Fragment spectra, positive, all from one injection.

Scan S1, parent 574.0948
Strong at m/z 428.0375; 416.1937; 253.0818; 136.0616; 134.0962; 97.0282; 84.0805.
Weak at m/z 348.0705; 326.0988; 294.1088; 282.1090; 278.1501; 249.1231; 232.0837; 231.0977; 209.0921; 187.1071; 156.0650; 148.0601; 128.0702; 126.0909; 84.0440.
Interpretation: Tentatively CC1OC(OP(=O)(O)OP(=O)(O)OCC2OC(n3cnc4c(N)ncnc43)C(O)C2O)C(O)C(O)C1O or a related isomer (C16H25N5O14P2, [M+H]+). Likely class: Purine nucleotides. Estimated probability 0.51. Retention 0.9 min.
Peak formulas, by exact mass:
- 231.0977 C9H15N2O5+
- 209.0921 C10H13N2O3+
- 148.0601 C5H10NO4+
- 136.0616 C5H6N5+
- 134.0962 C9H12N+
- 128.0702 C6H10NO2+
- 97.0282 C5H5O2+
- 84.0805 C5H10N+
- 84.0440 C4H6NO+
Chance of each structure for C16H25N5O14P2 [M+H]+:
- CC1OC(OP(=O)(O)OP(=O)(O)OCC2OC(n3cnc4c(N)ncnc43)C(O)C2O)C(O)C(O)C1O: 26%
- CC(OP(=O)(OCC1OC(n2cnc3c(N)ncnc32)C(O)C1O)OP(=O)(O)O)C(O)C(O)C(O)C=O: 9%
- something else: 65%

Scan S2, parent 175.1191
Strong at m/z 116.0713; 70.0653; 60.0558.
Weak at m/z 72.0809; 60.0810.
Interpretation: [M+H]+ of C6H14N4O2, probably Arginine, NC(N)=NCCCC(N)C(=O)O. Estimated probability 0.89. Retention 0.7 min.
Peak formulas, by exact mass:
- 116.0713 C5H10NO2+
- 70.0653 C4H8N+
- 60.0810 C3H10N+
Chance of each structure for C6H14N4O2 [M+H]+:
- Arginine, NC(N)=NCCCC(N)C(=O)O: 89%
- something else: 11%

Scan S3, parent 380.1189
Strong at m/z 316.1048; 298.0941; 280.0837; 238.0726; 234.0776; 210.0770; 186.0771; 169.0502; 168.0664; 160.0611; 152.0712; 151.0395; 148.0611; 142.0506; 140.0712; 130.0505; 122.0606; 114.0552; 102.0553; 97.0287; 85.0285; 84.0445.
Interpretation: Low-mass fragments fit 169.0502 C9H5N4+, 148.0611 C6H6N5+, 114.0552 C5H8NO2+, 102.0553 C4H8NO2+, 97.0287 C5H5O2+, 85.0285 C4H5O2+, 84.0445 C4H6NO+. Often a marker: 84.0445 (glutamate or glutamine fragment); isomers are possible. Retention 0.9 min.

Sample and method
Organism: Amycolatopsis japonicum
Instrument: Orbitrap ID-X
Preparation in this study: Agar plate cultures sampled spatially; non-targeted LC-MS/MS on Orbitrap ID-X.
This injection: setting: agar plate; genotype: EDDS gene deletion mutant
Project: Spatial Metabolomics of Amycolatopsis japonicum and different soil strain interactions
